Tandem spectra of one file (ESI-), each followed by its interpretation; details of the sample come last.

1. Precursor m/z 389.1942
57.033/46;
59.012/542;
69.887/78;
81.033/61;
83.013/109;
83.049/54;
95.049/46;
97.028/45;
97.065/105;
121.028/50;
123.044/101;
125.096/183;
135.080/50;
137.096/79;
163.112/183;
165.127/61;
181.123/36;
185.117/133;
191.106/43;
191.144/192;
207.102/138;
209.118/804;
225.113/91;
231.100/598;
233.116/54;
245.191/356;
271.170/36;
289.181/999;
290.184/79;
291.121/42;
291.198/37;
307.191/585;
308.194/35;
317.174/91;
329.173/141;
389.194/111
Precursor loses C2H4O2 to 329.173. Energy setting: 27.5.

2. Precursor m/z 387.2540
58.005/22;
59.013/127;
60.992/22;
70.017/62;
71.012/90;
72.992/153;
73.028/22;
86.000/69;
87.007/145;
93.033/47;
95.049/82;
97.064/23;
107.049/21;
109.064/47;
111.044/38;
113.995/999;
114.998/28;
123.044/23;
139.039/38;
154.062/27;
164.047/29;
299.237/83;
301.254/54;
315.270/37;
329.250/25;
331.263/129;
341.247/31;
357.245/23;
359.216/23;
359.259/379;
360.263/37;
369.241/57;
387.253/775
Tentative composition C24H35O4-. Energy setting: 27.5.

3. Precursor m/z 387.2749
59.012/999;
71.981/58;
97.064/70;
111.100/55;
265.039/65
Ion C21H39O6-, likely [M-H]- of C21H40O6; structure open. Energy setting: 27.5.

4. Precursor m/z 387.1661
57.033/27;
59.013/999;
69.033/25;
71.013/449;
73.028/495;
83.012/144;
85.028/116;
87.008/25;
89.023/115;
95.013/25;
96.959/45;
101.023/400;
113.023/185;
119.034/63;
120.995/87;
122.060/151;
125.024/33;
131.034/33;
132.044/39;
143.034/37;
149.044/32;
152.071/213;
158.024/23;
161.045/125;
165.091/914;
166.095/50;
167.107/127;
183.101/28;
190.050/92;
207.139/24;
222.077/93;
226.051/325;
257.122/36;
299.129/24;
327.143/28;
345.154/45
Tentative composition C18H27O9-. The call may need more than this one scan. Energy setting: 27.5.

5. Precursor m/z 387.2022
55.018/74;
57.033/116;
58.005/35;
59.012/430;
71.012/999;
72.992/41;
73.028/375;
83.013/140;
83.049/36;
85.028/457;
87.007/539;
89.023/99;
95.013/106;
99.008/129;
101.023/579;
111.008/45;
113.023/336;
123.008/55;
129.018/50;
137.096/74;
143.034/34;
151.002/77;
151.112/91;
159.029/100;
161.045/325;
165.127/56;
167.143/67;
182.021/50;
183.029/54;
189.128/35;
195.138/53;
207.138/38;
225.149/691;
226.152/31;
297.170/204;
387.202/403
Tentative composition C19H31O8-. The call may need more than this one scan. Energy setting: 27.5.

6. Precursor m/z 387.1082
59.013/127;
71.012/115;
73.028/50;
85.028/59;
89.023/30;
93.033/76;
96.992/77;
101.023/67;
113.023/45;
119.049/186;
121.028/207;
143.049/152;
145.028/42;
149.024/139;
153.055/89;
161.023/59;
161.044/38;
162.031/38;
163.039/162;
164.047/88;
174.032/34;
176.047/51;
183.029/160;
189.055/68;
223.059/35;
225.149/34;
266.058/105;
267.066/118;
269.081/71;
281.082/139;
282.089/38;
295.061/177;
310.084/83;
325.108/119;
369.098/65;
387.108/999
Ion C20H19O8-, likely [M-H]- of C20H20O8; structure open. Energy setting: 27.5.

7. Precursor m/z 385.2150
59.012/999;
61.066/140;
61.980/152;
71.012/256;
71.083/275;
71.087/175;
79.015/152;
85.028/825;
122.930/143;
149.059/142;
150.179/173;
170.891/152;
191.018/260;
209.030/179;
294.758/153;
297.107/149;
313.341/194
Low-mass fragments fit 71.087 C5H11-, 61.066 C3H9O-. Energy setting: 27.5.

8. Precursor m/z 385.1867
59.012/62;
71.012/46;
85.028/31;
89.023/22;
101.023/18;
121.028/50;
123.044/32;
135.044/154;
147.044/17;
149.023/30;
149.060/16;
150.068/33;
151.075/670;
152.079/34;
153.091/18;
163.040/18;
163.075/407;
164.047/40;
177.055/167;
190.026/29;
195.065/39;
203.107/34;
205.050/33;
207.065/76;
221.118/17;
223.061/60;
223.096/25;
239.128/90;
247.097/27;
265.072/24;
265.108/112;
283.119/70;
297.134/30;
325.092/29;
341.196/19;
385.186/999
Ion C19H29O8-, likely [M-H]- of C19H30O8; structure open. Energy setting: 27.5.

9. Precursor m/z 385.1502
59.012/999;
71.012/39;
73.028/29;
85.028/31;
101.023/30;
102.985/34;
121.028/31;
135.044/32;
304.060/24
Tentative composition C18H25O9-. The call may need more than this one scan. Energy setting: 27.5.

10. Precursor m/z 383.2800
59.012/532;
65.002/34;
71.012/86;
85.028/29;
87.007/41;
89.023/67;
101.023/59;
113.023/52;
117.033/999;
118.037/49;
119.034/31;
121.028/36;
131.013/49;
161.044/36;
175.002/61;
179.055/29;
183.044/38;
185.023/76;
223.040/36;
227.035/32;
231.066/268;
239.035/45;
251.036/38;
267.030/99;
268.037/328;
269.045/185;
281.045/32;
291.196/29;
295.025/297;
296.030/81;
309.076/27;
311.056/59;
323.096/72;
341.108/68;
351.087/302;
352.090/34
Tentative composition C22H39O5-. Energy setting: 27.5.

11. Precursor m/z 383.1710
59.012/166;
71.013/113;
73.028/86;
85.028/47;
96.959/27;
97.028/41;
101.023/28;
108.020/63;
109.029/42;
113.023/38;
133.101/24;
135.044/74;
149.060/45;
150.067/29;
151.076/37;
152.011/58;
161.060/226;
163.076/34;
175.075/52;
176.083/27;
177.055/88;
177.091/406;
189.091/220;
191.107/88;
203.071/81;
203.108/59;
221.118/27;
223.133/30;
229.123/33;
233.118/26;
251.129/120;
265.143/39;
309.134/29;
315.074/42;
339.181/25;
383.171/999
Ion C19H27O8-, likely [M-H]- of C19H28O8; structure open. Energy setting: 27.5.

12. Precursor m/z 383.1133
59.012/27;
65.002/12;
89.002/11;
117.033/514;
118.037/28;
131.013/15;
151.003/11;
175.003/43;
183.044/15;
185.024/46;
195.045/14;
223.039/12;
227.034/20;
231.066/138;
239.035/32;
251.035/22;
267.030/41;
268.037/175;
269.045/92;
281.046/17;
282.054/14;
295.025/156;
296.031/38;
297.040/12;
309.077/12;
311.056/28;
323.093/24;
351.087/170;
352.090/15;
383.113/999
Ion formula C21H19O7-; adduct and structure open. Energy setting: 27.5.
Annotated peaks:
  383.113: C21H19O7- (precursor)
  351.087: C20H15O6-
  323.093: C19H15O5-
  311.056: C17H11O6-
  268.037: C15H8O5-•
  231.066: C13H11O4-

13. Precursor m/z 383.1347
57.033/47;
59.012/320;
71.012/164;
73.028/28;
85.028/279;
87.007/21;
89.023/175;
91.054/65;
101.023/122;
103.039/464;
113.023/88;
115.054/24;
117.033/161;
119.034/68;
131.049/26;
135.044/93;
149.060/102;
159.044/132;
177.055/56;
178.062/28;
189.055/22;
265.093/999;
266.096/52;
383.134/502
Ion C18H23O9-, likely [M-H]- of C18H24O9; structure open. Energy setting: 27.5.

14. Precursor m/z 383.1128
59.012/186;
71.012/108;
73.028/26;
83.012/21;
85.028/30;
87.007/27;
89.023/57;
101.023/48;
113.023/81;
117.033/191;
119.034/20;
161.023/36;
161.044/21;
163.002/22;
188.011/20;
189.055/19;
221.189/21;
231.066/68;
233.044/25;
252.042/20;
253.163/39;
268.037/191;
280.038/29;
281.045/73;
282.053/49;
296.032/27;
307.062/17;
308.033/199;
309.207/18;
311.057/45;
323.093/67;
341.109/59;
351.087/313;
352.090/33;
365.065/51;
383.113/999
Likely metal adduct ion. Energy setting: 27.5.

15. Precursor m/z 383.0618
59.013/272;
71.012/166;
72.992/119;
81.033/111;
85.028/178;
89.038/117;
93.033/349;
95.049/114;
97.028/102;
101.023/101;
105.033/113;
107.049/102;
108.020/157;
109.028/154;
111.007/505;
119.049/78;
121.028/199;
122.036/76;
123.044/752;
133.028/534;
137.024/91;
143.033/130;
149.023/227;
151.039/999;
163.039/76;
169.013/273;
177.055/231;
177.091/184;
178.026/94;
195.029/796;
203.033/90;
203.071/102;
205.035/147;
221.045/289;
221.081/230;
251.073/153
Ion C16H15O11-, likely [M-H]- of C16H16O11; structure open. Energy setting: 27.5.

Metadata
Organism listed for the study: Citrus trifoliata
Instrument: Q Exactive
Dataset: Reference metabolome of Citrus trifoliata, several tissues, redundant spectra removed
